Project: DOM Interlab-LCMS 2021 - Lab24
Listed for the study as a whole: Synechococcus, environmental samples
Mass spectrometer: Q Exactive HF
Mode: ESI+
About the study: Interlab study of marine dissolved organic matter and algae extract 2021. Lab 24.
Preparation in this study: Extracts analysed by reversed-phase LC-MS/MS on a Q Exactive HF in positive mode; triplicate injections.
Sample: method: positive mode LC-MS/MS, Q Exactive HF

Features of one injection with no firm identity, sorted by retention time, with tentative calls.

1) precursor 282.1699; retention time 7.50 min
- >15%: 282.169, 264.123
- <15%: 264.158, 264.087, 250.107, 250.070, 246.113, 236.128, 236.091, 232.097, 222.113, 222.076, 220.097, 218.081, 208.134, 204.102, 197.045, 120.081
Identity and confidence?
Likely formula C15H23NO4 ([M+H]+, ion C15H24NO4+).

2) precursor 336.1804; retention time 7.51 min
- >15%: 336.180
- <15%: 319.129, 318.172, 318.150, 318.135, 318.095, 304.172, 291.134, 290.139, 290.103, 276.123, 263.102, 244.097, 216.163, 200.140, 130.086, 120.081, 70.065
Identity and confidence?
Best ion formula, uncertain: C18H26NO5+. The call may need more than this one scan.

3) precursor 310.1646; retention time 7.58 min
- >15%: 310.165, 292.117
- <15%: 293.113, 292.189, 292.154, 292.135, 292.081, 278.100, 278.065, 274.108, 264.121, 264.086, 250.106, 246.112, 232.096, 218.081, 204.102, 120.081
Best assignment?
Composition C16H24NO5+; not identified further. Another ion of the same compound would help confirm this.

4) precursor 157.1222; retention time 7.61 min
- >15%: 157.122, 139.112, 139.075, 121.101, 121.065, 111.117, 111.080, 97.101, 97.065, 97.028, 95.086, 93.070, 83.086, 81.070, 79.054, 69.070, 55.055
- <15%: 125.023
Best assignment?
Likely formula C9H16O2 ([M+H]+, ion C9H17O2+). Confidence 0.98.
Peaks: 157.122 C9H17O2+ (precursor); 139.112 C9H15O+; 121.101 C9H13+; 111.117 C8H15+; 111.080 C7H11O+; 97.101 C7H13+; 97.065 C6H9O+; 95.086 C7H11+; 93.070 C7H9+; 83.086 C6H11+; 81.070 C6H9+; 79.054 C6H7+; 69.070 C5H9+; 55.055 C4H7+

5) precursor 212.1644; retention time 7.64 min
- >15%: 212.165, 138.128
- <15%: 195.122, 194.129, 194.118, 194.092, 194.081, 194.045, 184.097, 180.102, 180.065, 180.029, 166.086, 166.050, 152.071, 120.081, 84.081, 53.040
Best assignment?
Likely formula C12H21NO2 ([M+H]+, ion C12H22NO2+). Confidence 0.85.
Peaks: 212.165 C12H22NO2+ (precursor); 138.128 C9H16N+; 84.081 C5H10N+

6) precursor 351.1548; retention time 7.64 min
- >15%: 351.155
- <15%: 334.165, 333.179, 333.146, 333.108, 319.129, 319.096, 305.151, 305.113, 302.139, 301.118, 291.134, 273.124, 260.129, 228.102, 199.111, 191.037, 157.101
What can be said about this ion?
Composition C17H23N2O6+; not identified further. A better scan would help confirm this. Confidence 0.97.
Peaks: 351.155 C17H23N2O6+ (precursor); 319.129 C16H19N2O5+; 305.113 C15H17N2O5+; 301.118 C16H17N2O4+; 291.134 C15H19N2O4+; 273.124 C15H17N2O3+; 260.129 C15H18NO3+; 228.102 C14H14NO2+; 157.101 C12H13+

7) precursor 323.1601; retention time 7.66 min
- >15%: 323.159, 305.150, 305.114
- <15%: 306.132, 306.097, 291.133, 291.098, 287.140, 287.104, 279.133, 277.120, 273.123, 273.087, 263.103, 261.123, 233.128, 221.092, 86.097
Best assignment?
Best ion formula, uncertain: C16H23N2O5+. Another ion of the same compound would help confirm this.

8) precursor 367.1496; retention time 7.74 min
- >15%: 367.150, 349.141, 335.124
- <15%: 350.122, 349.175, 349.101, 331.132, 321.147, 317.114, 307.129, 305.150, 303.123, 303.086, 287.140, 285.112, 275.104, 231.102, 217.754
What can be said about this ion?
Composition C17H23N2O7+; not identified further. Another ion of the same compound would help confirm this.
